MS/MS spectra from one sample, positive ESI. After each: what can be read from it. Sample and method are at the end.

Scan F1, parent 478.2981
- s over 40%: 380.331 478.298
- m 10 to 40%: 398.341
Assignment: Tentative composition C27H44NO4S+. RT = 252 s.
Annotated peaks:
  m/z 380.331 C27H42N+ loss of H2O4S
  m/z 398.341 C27H44NO+ loss of SO3
  m/z 478.298 precursor

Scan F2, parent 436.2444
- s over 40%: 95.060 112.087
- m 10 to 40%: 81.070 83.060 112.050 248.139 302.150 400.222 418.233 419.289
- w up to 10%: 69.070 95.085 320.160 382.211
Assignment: Tentative composition C22H34N3O6+. RT = 253 s.
Annotated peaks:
  m/z 69.070 C5H9+
  m/z 81.070 C6H9+
  m/z 83.060 C4H7N2+
  m/z 95.060 C5H7N2+
  m/z 95.085 C7H11+
  m/z 112.050 C4H6N3O+
  m/z 112.087 C5H10N3+
  m/z 248.139 C13H18N3O2+
  m/z 302.150 C16H20N3O3+
  m/z 320.160 C16H22N3O4+
  m/z 382.211 C22H28N3O3+ loss of 3 H2O
  m/z 400.222 C22H30N3O4+ loss of 2 H2O
  m/z 418.233 C22H32N3O5+ loss of H2O

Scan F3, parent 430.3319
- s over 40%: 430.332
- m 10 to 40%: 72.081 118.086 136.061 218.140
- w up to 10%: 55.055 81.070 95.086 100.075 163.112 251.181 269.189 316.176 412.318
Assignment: The ion is C27H44NO3+. A better scan would help confirm this. RT = 255 s

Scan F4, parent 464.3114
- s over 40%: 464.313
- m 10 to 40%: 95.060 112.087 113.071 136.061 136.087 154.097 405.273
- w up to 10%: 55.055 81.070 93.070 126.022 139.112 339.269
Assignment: By mass alone: 154.097 C7H12N3O+, 136.087 C7H10N3+, 136.061 C5H6N5+, 113.071 C5H9N2O+, 112.087 C5H10N3+, 95.060 C5H7N2+, 93.070 C7H9+, 81.070 C6H9+, 55.055 C4H7+. Possible markers: 136.061 (protonated adenine). RT = 257 s

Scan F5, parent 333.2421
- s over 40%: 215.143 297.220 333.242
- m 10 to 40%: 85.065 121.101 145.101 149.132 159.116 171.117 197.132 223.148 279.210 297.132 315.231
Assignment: The ion is C21H33O3+. Class: Steroids and steroid derivatives. RT = 259 s.
Annotated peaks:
  m/z 85.065 C5H9O+
  m/z 145.101 C11H13+
  m/z 149.132 C11H17+
  m/z 159.116 C12H15+
  m/z 171.117 C13H15+
  m/z 215.143 C15H19O+
  m/z 279.210 C21H27+ loss of 3 H2O
  m/z 315.231 C21H31O2+ loss of H2O
  m/z 333.242 precursor

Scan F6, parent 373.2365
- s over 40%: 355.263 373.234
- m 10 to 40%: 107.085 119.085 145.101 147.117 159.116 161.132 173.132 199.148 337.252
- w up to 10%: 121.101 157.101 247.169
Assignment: Tentative composition C21H34NaO4+. RT = 259 s

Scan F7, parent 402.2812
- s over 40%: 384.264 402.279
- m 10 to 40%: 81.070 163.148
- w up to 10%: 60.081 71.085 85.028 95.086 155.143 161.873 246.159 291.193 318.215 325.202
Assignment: By mass alone: 163.148 C12H19+, 155.143 C10H19O+, 95.086 C7H11+, 85.028 C4H5O2+, 81.070 C6H9+, 71.085 C5H11+, 60.081 C3H10N+. RT = 260 s

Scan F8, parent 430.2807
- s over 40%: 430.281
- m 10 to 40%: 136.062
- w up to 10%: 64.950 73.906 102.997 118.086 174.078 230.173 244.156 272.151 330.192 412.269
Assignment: Formula candidates: C23H36N5O3+ (72% of fragment height). Top candidate: [M+H]+ of C23H35N5O3. Assuming C23H36N5O3+: fragments: 330.192 C17H24N5O2+, 272.151 C14H18N5O+, 244.156 C13H18N5+, 136.062 C5H6N5+, 118.086 C5H12NO2+. Mass differences fit H2O to 412.269. RT = 262 s

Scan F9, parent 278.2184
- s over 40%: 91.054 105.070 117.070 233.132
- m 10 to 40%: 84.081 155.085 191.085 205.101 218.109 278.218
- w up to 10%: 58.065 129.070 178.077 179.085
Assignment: By mass alone: 84.081 C5H10N+, 58.065 C3H8N+. Possible markers: 84.081 (lysine or pipecolate immonium). RT = 266 s

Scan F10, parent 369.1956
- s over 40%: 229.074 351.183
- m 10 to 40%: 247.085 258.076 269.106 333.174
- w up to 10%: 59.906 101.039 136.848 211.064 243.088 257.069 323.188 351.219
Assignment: Reads as metal adduct ion. RT = 268 s

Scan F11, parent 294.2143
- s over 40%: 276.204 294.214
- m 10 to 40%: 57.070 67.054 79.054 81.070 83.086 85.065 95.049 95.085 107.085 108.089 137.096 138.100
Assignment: The ion is C18H29O3+. The selected precursor is its M+1 isotope peak. RT = 269 s

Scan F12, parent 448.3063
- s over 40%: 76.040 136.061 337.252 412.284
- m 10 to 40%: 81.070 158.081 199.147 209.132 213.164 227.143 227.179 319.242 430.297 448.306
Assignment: Tentatively glycocholic acid, CC(CCC(=O)NCC(=O)O)C1CCC2C3C(O)CC4CC(O)CCC4(C)C3CC(O)C12C (C26H43NO6, [M+H-H2O]+). RT = 270 s.
Ranked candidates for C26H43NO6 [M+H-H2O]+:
  0.59 glycocholic acid, CC(CCC(=O)NCC(=O)O)C1CCC2C3C(O)CC4CC(O)CCC4(C)C3CC(O)C12C
  0.05 CC(CCC(=O)NCC(=O)O)C1CCC2C3(O)CCC4CC(O)CCC4(C)C3CC(O)C12C
  0.36 none of these
Annotated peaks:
  m/z 76.040 C2H6NO2+
  m/z 81.070 C6H9+
  m/z 158.081 C7H12NO3+
  m/z 199.147 C15H19+
  m/z 209.132 C16H17+
  m/z 213.164 C16H21+
  m/z 227.143 C16H19O+
  m/z 227.179 C17H23+
  m/z 319.242 C24H31+
  m/z 337.252 C24H33O+
  m/z 412.284 C26H38NO3+ loss of 2 H2O
  m/z 448.306 precursor

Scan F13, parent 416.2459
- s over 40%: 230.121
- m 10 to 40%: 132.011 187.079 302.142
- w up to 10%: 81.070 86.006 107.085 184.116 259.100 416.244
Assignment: Formula candidates: C21H38NO5S+ (92% of fragment height). Top candidate: [M+H]+ of C21H37NO5S. Assuming C21H38NO5S+: assigned ions: 302.142 C14H24NO4S+, 230.121 C11H20NO2S+, 187.079 C9H15O2S+, 184.116 C10H18NS+, 132.011 C4H6NO2S+, 107.085 C8H11+, 86.006 C3H4NS+. RT = 272 s

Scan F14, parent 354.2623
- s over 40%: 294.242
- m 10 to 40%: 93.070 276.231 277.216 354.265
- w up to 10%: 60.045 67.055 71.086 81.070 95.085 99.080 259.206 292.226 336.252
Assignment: Tentative composition C20H36NO4+. A better scan would help confirm this. RT = 274 s.
Annotated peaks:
  m/z 60.045 C2H6NO+
  m/z 67.055 C5H7+
  m/z 71.086 C5H11+
  m/z 81.070 C6H9+
  m/z 93.070 C7H9+
  m/z 95.085 C7H11+
  m/z 99.080 C6H11O+
  m/z 259.206 C18H27O+ loss of C2H9NO3
  m/z 277.216 C18H29O2+ loss of C2H7NO2
  m/z 292.226 C18H30NO2+ loss of C2H6O2
  m/z 294.242 C18H32NO2+ loss of C2H4O2
  m/z 336.252 C20H34NO3+ loss of H2O
  m/z 354.265 precursor

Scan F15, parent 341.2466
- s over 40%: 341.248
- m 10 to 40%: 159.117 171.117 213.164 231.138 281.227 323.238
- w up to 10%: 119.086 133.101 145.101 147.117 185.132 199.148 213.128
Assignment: C23H33O2+; most likely C23H36O4 as [M+H-2H2O]+. No structure assigned. Class: Steroids and steroid derivatives. RT = 275 s.
Ranked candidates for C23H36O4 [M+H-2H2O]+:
  0.08 CC(CC(=O)O)C1CCC2C3C=CC4CC(O)CCC4(C)C3CC(O)C12C
  0.03 CC(CC(=O)O)C1C=CC2C3C(O)CC4CC(O)CCC4(C)C3CCC12C (in silico)
  0.89 none of these
Annotated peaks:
  m/z 119.086 C9H11+
  m/z 133.101 C10H13+
  m/z 145.101 C11H13+
  m/z 147.117 C11H15+
  m/z 159.117 C12H15+
  m/z 171.117 C13H15+
  m/z 185.132 C14H17+
  m/z 199.148 C15H19+
  m/z 213.164 C16H21+
  m/z 231.138 C15H19O2+
  m/z 281.227 C21H29+ loss of C2H4O2
  m/z 341.248 precursor

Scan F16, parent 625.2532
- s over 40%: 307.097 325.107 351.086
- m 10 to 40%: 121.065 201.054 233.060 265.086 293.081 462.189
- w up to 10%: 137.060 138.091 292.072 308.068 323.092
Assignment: [M+H]+ of C36H36N2O8; probably Grossamide or its isomer, COc1cc(C2Oc3c(OC)cc(C=CC(=O)NCCc4ccc(O)cc4)cc3C2C(=O)NCCc2ccc(O)cc2)ccc1O or a near isomer. RT = 277 s.
Ranked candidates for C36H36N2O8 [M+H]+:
  0.36 Grossamide or its isomer, COc1cc(C2Oc3c(OC)cc(C=CC(=O)NCCc4ccc(O)cc4)cc3C2C(=O)NCCc2ccc(O)cc2)ccc1O
  0.05 COc1cc(C=C(C(=O)NCCc2ccc(O)cc2)C(=Cc2ccc(O)c(OC)c2)C(=O)NCCc2ccc(O)cc2)ccc1O
  0.03 COc1cc(O)cc(C2Oc3c(OC)cc(C=CC(=O)NCCc4ccc(O)cc4)cc3C2C(=O)NCCc2ccc(O)cc2)c1
  0.56 none of these
Annotated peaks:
  m/z 121.065 C8H9O+
  m/z 137.060 C8H9O2+
  m/z 138.091 C8H12NO+
  m/z 201.054 C12H9O3+
  m/z 233.060 C16H9O2+
  m/z 265.086 C17H13O3+
  m/z 293.081 C18H13O4+
  m/z 307.097 C19H15O4+
  m/z 323.092 C19H15O5+
  m/z 325.107 C19H17O5+
  m/z 351.086 C20H15O6+

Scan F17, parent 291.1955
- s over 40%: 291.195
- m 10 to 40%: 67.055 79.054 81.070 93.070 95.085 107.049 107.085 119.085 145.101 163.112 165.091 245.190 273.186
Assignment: The ion is C18H27O3+. RT = 278 s.
Annotated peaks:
  m/z 67.055 C5H7+
  m/z 79.054 C6H7+
  m/z 81.070 C6H9+
  m/z 93.070 C7H9+
  m/z 95.085 C7H11+
  m/z 107.049 C7H7O+
  m/z 107.085 C8H11+
  m/z 119.085 C9H11+
  m/z 145.101 C11H13+
  m/z 163.112 C11H15O+
  m/z 165.091 C10H13O2+
  m/z 245.190 C17H25O+ loss of CH2O2
  m/z 291.195 precursor

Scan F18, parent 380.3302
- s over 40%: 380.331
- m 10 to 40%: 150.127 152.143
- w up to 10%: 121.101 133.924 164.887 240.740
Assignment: Tentative composition C27H42N+. May be an in-source fragment. RT = 278 s.
Annotated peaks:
  m/z 150.127 C10H16N+
  m/z 152.143 C10H18N+
  m/z 380.331 precursor

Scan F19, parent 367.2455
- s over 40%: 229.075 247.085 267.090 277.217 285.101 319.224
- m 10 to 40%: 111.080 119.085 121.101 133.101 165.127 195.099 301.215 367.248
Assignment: Tentative composition C19H36NaO5+. Another ion of the same compound would help confirm this. RT = 281 s.
Annotated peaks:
  m/z 111.080 C7H11O+
  m/z 119.085 C9H11+
  m/z 133.101 C10H13+
  m/z 165.127 C11H17O+
  m/z 195.099 C9H16NaO3+
  m/z 277.217 C18H29O2+ loss of CH7NaO3
  m/z 319.224 C18H32NaO3+ loss of CH4O2
  m/z 367.248 precursor

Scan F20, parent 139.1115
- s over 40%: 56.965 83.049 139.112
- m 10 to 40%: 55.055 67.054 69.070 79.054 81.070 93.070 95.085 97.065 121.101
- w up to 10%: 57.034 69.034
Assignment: C9H15O+; most likely C9H14O as [M+H]+. No structure assigned. RT = 282 s.
Ranked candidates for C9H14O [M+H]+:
  0.25 2,4-Nonadienal, CCCCC=CC=CC=O
  0.09 2-pentylfuran, CCCCCc1ccco1
  0.66 none of these
Annotated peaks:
  m/z 55.055 C4H7+ loss of C5H8O
  m/z 57.034 C3H5O+ loss of C6H10
  m/z 67.054 C5H7+ loss of C4H8O
  m/z 69.034 C4H5O+ loss of C5H10
  m/z 69.070 C5H9+ loss of C4H6O
  m/z 79.054 C6H7+ loss of C3H8O
  m/z 81.070 C6H9+ loss of C3H6O
  m/z 83.049 C5H7O+ loss of C4H8
  m/z 93.070 C7H9+ loss of C2H6O
  m/z 95.085 C7H11+ loss of C2H4O
  m/z 97.065 C6H9O+ loss of C3H6
  m/z 139.112 precursor

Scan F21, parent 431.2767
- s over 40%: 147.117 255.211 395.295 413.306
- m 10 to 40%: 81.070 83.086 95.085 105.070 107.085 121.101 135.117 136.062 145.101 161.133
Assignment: By mass alone: 161.133 C12H17+, 147.117 C11H15+, 145.101 C11H13+, 136.062 C5H6N5+, 135.117 C10H15+, 107.085 C8H11+, 105.070 C8H9+, 95.085 C7H11+, 83.086 C6H11+, 81.070 C6H9+. Possible markers: 136.062 (protonated adenine). RT = 285 s

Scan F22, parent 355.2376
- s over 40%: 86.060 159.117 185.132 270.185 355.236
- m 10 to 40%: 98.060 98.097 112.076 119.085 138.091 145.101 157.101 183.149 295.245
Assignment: Formula candidates: C22H31N2O2+ (91% of fragment height). Top candidate: [M+H]+ of C22H30N2O2. Assuming C22H31N2O2+: fragments: 270.185 C18H24NO+, 185.132 C14H17+, 183.149 C10H19N2O+, 159.117 C12H15+, 157.101 C12H13+, 145.101 C11H13+, 138.091 C8H12NO+, 119.085 C9H11+, 112.076 C6H10NO+, 98.097 C6H12N+, 98.060 C5H8NO+, 86.060 C4H8NO+. RT = 288 s

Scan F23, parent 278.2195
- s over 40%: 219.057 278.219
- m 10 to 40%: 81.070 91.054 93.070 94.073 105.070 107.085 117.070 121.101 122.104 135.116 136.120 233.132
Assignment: The ion is C18H29O2+. The selected precursor is its M+1 isotope peak. RT = 289 s

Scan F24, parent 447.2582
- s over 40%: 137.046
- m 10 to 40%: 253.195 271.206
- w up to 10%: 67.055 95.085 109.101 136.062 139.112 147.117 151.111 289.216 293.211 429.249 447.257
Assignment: Tentative composition C22H39O9+. Another ion of the same compound would help confirm this. RT = 289 s

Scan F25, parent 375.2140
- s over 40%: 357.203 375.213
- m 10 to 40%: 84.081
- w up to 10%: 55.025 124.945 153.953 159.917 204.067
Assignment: Mass differences fit H2O to 357.203. By mass alone: 84.081 C5H10N+. Possible markers: 84.081 (lysine or pipecolate immonium). RT = 290 s

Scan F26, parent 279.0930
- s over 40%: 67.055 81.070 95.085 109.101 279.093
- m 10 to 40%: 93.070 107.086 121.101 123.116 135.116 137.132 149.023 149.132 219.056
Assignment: The ion is C18H16OP+. RT = 291 s

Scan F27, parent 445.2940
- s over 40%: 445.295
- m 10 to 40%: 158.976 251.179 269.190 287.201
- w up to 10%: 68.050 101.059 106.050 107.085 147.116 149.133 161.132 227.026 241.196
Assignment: Tentative composition C27H41O5+. RT = 292 s.
Annotated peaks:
  m/z 101.059 C5H9O2+
  m/z 107.085 C8H11+
  m/z 147.116 C11H15+
  m/z 149.133 C11H17+
  m/z 161.132 C12H17+
  m/z 241.196 C18H25+
  m/z 251.179 C19H23+
  m/z 269.190 C19H25O+
  m/z 287.201 C19H27O2+
  m/z 445.295 precursor

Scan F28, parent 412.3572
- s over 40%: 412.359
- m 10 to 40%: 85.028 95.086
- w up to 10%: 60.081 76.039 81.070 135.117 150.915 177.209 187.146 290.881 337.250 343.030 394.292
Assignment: The ion is C28H46NO+. A better scan would help confirm this. RT = 293 s

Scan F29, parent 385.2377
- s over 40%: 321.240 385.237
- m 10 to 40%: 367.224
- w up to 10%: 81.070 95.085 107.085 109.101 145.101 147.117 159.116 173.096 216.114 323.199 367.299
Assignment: Tentative composition C24H33O4+. RT = 294 s

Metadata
Source given for the study: environmental samples
MS platform: Q Exactive
Preparation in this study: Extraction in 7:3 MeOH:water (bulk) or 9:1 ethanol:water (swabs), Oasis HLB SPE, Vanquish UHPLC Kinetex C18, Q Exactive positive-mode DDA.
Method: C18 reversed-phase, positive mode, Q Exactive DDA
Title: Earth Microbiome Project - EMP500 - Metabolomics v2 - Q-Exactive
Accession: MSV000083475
